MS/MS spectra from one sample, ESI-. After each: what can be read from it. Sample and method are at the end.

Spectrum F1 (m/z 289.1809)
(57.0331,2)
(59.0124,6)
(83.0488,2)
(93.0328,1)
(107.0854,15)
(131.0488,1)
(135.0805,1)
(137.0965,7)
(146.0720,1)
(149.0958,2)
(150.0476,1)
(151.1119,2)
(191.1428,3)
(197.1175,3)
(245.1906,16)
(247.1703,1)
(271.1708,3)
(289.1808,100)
Precursor loses H2O to 271.1708, CO2 to 245.1906. Energy setting: 27.5.

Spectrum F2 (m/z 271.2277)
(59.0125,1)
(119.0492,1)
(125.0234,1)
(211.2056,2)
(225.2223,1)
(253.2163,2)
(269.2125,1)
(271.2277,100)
Ion formula probably C16H31O3-. This spectrum alone may not be enough to confirm it. Energy setting: 27.5.

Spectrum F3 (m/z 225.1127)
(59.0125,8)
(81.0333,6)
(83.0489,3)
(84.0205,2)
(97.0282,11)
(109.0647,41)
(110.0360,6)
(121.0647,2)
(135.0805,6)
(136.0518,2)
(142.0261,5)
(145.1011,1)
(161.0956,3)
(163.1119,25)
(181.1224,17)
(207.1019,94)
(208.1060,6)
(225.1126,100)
Precursor loses H2O to 207.1019, CO2 to 181.1224. Energy setting: 27.5.

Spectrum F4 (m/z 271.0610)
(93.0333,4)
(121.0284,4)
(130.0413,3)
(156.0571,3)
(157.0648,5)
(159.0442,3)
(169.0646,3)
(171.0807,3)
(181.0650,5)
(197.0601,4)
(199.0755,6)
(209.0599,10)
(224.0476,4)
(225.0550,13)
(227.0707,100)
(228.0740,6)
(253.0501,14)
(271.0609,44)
Precursor loses H2O to 253.0501, CO2 to 227.0707, CH2O2 to 225.0550. Energy setting: 27.5.

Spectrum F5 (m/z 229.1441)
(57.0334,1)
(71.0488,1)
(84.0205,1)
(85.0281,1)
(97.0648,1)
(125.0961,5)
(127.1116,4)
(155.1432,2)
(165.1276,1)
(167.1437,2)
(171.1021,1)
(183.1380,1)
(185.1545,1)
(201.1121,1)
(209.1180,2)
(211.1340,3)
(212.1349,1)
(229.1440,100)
Precursor loses H2O to 211.1340, CH2O2 to 183.1380, CH2O2 + H2O to 165.1276, C2H2O3 to 155.1432. Energy setting: 27.5.

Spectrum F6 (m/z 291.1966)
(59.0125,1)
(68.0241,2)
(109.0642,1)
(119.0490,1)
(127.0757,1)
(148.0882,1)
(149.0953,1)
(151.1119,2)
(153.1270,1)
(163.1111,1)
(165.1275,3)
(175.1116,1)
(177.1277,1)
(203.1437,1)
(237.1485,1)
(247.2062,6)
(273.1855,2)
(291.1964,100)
Ion formula probably C18H27O3-. This spectrum alone may not be enough to confirm it. Energy setting: 27.5.

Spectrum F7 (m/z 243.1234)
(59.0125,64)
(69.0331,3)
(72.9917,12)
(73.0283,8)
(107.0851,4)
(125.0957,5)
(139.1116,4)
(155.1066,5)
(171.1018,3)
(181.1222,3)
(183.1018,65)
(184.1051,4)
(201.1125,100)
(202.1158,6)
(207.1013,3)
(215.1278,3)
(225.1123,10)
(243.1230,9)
Precursor loses C2H2O to 201.1125, C2H4O2 to 183.1018. Energy setting: 27.5.

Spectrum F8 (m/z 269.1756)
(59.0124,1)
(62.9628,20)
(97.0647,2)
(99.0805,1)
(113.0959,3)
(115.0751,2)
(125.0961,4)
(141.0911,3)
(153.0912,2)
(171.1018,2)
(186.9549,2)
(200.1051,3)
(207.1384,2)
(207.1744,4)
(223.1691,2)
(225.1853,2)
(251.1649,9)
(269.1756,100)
The ion is C15H25O4-. Energy setting: 27.5.

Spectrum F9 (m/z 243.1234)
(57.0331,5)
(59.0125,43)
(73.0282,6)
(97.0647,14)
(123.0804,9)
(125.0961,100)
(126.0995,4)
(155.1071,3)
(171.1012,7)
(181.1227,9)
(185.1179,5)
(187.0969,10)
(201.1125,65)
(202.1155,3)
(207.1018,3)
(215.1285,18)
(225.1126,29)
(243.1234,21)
The ion is C12H19O5-. Energy setting: 27.5.

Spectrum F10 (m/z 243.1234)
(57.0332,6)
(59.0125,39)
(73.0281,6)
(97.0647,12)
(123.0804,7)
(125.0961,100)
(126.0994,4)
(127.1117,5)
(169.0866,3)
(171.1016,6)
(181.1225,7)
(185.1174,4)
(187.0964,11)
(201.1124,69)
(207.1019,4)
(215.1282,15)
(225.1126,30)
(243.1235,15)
The ion is C12H19O5-. Energy setting: 27.5.

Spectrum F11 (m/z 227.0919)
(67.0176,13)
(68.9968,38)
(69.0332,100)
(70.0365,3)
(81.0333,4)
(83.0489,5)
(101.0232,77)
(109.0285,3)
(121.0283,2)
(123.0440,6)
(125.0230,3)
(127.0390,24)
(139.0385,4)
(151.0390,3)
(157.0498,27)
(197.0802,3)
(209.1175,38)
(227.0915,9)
Likely formula C11H16O5 ([M-H]-, ion C11H15O5-). Energy setting: 27.5.

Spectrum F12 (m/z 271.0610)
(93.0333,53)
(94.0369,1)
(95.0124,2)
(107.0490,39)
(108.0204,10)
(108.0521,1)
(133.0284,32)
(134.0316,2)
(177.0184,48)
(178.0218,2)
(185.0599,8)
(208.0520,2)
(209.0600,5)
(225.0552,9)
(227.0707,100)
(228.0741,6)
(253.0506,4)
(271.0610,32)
The ion is C15H11O5-. Energy setting: 27.5.

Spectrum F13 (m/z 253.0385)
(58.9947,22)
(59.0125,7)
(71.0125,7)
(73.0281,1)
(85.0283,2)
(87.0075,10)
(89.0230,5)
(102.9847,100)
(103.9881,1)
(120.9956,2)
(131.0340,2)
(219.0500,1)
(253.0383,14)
Likely formula C8H14O7S ([M-H]-, ion C8H13O7S-). Energy setting: 27.5.

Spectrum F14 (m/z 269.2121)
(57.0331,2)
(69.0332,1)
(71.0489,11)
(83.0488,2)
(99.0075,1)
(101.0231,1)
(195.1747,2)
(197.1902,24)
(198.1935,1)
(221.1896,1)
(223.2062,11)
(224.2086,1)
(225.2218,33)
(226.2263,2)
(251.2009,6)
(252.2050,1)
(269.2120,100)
Ion formula probably C16H29O3-. This spectrum alone may not be enough to confirm it. Energy setting: 27.5.

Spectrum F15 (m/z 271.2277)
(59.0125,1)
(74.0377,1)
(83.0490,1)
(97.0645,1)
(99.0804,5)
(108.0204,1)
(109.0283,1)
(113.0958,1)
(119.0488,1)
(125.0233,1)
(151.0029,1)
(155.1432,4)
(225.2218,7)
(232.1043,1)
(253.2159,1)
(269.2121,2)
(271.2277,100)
Ion formula probably C16H31O3-. This spectrum alone may not be enough to confirm it. Energy setting: 27.5.

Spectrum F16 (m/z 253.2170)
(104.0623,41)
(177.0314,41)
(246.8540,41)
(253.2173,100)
Ion formula probably C16H29O2-. Energy setting: 27.5.

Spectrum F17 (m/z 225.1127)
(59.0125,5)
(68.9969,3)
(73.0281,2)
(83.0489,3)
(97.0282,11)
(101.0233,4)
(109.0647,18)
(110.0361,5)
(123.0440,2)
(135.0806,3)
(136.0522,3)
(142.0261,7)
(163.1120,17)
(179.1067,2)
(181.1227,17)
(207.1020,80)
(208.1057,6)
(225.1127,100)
Precursor loses H2O to 207.1020, CO2 to 181.1227. Energy setting: 27.5.

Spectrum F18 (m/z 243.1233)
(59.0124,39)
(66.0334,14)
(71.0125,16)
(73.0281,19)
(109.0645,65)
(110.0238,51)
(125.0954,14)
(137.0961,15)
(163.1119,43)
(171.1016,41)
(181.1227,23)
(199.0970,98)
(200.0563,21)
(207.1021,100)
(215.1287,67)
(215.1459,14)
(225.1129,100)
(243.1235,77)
Precursor loses H2O to 225.1129, CO to 215.1287, 2 H2O to 207.1021. Energy setting: 27.5.

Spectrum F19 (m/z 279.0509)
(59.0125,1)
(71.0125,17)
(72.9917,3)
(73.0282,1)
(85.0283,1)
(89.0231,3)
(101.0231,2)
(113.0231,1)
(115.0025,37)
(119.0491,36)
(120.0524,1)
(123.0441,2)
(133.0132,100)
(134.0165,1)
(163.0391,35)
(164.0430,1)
Ion formula probably C13H11O7-. This spectrum alone may not be enough to confirm it. Energy setting: 27.5.

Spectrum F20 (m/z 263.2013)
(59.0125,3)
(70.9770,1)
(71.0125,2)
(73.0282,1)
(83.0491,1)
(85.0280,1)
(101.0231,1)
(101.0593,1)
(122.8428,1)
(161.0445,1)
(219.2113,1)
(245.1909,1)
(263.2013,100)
The ion is C17H27O2-. Energy setting: 27.5.

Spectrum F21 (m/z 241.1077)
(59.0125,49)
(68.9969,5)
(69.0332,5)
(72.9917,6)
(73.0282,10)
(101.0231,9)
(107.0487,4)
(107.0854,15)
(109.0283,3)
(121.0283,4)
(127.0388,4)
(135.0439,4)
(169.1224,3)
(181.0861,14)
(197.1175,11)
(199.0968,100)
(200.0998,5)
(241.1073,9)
Precursor loses C2H2O to 199.0968, CO2 to 197.1175, C2H4O2 to 181.0861. Energy setting: 27.5.

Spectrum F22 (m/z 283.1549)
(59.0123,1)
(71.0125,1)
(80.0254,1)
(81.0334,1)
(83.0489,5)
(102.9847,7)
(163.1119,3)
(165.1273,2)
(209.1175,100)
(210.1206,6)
The ion is C15H23O5-. Energy setting: 27.5.

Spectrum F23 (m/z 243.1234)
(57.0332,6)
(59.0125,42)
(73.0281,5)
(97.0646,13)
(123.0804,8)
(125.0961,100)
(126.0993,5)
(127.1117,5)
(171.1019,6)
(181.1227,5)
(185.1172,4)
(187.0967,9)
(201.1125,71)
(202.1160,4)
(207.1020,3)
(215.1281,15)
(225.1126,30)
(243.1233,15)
The ion is C12H19O5-. Energy setting: 27.5.

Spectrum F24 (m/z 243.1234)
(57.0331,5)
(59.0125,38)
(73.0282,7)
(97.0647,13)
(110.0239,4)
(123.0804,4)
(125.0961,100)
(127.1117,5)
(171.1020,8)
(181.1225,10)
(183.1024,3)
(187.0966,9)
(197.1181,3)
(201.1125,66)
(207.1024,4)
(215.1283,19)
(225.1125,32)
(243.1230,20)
The ion is C12H19O5-. Energy setting: 27.5.

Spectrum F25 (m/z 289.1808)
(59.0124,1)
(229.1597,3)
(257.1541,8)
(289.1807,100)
The ion is C18H25O3-. Energy setting: 27.5.

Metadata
Organism listed for the study: Hydrangea macrophylla
Mass spectrometer: Q Exactive
Dataset: Reference metabolome of Hydrangea macrophylla, several tissues, redundant spectra removed
